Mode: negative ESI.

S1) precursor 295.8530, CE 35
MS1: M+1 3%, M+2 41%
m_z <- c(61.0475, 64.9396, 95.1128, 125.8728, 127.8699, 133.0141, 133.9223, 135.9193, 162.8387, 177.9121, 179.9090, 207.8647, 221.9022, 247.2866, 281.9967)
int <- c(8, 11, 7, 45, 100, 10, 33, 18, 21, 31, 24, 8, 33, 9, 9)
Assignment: Reads as inorganic or metal-containing ion. RT = 61 s

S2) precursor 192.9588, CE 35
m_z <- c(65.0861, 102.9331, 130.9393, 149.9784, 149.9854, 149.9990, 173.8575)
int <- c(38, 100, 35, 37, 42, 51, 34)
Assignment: Reads as inorganic or metal-containing ion. The spectrum may be mixed. RT = 35 s

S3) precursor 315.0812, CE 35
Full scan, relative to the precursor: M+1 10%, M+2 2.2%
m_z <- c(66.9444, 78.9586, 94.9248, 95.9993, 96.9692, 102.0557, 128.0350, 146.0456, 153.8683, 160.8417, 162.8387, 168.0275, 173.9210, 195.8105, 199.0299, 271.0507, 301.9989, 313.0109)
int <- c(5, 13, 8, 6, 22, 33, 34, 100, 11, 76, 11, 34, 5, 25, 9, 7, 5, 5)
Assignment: Not annotated. RT = 46 s

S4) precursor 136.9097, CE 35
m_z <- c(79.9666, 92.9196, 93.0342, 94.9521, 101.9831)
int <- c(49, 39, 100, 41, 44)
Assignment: Reads as inorganic or metal-containing ion. RT = 11 s

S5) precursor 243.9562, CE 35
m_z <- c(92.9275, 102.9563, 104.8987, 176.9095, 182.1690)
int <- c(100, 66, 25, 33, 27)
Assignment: Reads as inorganic or metal-containing ion. The spectrum may be mixed. RT = 36 s

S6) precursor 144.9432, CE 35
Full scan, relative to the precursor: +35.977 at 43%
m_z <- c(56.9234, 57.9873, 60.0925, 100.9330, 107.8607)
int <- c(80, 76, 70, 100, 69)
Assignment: Reads as inorganic or metal-containing ion. RT = 17 s

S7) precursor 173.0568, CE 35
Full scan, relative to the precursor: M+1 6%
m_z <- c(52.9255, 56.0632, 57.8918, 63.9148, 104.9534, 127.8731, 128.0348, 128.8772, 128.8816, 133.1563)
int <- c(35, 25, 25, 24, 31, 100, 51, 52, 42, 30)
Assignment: Tentative composition C6H9N2O4-. Some main peaks are unassigned, so the spectrum may be mixed. RT = 51 s

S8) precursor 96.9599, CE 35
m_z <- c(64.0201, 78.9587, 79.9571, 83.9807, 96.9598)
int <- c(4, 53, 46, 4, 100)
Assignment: Reads as inorganic or metal-containing ion. RT = 21 s

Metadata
Organism: Vibrio cholerae
Mass spectrometer: Thermo Fusion Orbitrap
Run details: method: rp neg; material: bacterial cells; strain: N16961 background; factor: mutanat; sample source: Bacterial origin
Title: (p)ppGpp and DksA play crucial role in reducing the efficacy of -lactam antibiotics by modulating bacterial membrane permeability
